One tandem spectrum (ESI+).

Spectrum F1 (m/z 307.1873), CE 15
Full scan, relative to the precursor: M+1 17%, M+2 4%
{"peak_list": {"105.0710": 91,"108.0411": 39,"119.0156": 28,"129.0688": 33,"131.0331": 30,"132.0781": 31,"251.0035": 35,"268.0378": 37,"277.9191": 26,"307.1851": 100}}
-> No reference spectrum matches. Formula: undetermined. Observed at 737 s.

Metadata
Mass spectrometer: Waters SYNAPT G2-S
